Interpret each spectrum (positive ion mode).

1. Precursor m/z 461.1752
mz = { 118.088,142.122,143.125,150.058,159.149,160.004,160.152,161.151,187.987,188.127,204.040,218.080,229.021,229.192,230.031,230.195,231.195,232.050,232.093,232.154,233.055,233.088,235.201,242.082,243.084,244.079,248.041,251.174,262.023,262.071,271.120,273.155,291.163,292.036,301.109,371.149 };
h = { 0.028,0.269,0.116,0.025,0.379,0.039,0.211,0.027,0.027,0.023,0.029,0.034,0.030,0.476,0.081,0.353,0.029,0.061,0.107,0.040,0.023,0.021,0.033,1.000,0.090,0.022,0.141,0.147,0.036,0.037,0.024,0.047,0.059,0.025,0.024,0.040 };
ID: Tentatively Met-C4:0, CCCC(=O)NC(CCSC)C(=O)O (C9H17NO3S, [2M+Na]+). This ion alone may not settle the call. Estimated probability 0.53. Elutes at 218 s.
Peak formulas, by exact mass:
371.149 C16H28NaO6S+ (loss of C2H6N2S)
291.163 C14H27O4S+
248.041 C9H14NO3S2+
232.154 C11H22NO4+
230.031 C9H12NO2S2+
159.149 C8H19N2O+
142.122 C8H16NO+

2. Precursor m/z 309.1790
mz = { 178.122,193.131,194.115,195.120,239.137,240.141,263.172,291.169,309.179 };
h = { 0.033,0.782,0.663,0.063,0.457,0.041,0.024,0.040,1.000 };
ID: Ion C14H26N2NaO4+, likely [M+Na]+ of C14H26N2O4; structure open. Estimated probability 0.88. Elutes at 222 s.
Peak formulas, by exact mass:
309.179 C14H26N2NaO4+ (precursor)
291.169 C14H24N2NaO3+ (loss of H2O)
239.137 C10H20N2NaO3+ (loss of C4H6O)
194.115 C9H17NNaO2+
193.131 C9H18N2NaO+
178.122 C11H16NO+

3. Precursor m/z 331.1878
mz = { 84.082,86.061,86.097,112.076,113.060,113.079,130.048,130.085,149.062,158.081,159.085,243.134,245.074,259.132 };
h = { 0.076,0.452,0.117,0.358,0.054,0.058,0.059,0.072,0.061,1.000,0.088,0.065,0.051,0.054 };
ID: Fragments with one fitting formula: 158.081 C7H12NO3+, 113.060 C6H9O2+, 86.097 C5H12N+. Elutes at 228 s.

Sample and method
Acquired on: maXis
Method: LC-MS/MS positive mode, maXis Q-ToF
Run type: standard
Material: synthetic N-acyl amide mixture from C4:0 fatty acid
Data set: Synthetic mixtures of acyl amides
